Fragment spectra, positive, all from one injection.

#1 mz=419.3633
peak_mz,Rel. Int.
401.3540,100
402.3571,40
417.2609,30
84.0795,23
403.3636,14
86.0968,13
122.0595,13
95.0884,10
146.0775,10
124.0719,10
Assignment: Tentative composition C26H47N2O2+. tR 4.8 min.

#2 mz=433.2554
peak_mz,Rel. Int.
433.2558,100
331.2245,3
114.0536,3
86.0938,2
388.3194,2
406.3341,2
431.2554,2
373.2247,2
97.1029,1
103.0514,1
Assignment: No confident formula. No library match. tR 4.7 min.

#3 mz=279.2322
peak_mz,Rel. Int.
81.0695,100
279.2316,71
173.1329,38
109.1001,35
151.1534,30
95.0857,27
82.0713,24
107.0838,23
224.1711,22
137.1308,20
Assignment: Composition C18H31O2+; not identified further. tR 4.8 min.

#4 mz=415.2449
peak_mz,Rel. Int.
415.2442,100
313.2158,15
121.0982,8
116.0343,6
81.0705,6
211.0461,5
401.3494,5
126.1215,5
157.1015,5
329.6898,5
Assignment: Small ions: 157.1015 C12H13+, 116.0343 C4H6NO3+, 81.0705 C6H9+. No confident formula. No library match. tR 4.9 min.

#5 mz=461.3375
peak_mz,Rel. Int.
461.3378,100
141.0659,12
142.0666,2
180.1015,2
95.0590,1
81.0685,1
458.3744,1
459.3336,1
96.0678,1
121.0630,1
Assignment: Tentative composition C27H45N2O4+. This scan alone may not settle the call. (p = 0.83). tR 4.9 min.
Peak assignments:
81.0685 C6H9+
95.0590 C5H7N2+
141.0659 C6H9N2O2+
180.1015 C10H14NO2+
Chance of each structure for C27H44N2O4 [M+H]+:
14% CCCCCCCCC=CCCCCCCCC(=O)OCC1COC(C)(c2cnccn2)O1
11% CCCCCCCCC=CCCCCCCCC(=O)OC1COC(C)(c2cnccn2)OC1
75% other

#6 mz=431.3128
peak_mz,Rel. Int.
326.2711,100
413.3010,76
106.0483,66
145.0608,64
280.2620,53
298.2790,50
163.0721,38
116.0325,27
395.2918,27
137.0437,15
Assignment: Ion C22H43N2O6+, likely [M+H]+ of C22H42N2O6; structure open. (p = 0.96). tR 4.8 min.
Peak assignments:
106.0483 C3H8NO3+
137.0437 C4H9O5+
145.0608 C5H9N2O3+
280.2620 C18H34NO+
413.3010 C22H41N2O5+ (H2O lost)
Chance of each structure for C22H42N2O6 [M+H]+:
46% N-3-hydroxy-13-methyl-hexadecanoyl glycyl-serine, CC(C)CCCCCCCCCCCC(O)CC(=O)NCC(=O)NC(CO)C(=O)O
4% CCCCCCCCCCCCCCC(O)CC(=O)NCC(=O)NC(CO)C(=O)O (in silico)
50% other

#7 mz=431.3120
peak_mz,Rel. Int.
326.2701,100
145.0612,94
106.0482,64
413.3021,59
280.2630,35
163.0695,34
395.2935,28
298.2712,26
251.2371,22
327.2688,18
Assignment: Ion C22H43N2O6+, likely [M+H]+ of C22H42N2O6; structure open. (p = 0.97). tR 4.8 min.
Peak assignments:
106.0482 C3H8NO3+
145.0612 C5H9N2O3+
163.0695 C5H11N2O4+
251.2371 C17H31O+
280.2630 C18H34NO+
298.2712 C18H36NO2+
413.3021 C22H41N2O5+ (H2O lost)
Chance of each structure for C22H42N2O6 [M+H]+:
46% N-3-hydroxy-13-methyl-hexadecanoyl glycyl-serine, CC(C)CCCCCCCCCCCC(O)CC(=O)NCC(=O)NC(CO)C(=O)O
4% CCCCCCCCCCCCCCC(O)CC(=O)NCC(=O)NC(CO)C(=O)O (in silico)
50% other

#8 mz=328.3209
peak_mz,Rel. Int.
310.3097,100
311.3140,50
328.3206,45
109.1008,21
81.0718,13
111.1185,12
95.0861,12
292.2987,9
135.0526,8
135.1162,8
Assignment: Ion C20H42NO2+, likely [M+H]+ of C20H41NO2; structure open. (p = 0.79). tR 4.8 min.
Peak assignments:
95.0861 C7H11+
109.1008 C8H13+
135.1162 C10H15+
292.2987 C20H38N+ (2 H2O lost)
310.3097 C20H40NO+ (H2O lost)
328.3206 C20H42NO2+ precursor

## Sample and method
Species: Homo sapiens
Mass spectrometer: maXis
Study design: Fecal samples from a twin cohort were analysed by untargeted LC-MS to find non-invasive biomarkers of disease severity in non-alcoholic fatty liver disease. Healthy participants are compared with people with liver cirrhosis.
This injection: method: reverse phase C18, ESI positive, maXis II; material: feces; clinical group: healthy; extract: methanol-water (1:1)
Project: twin study
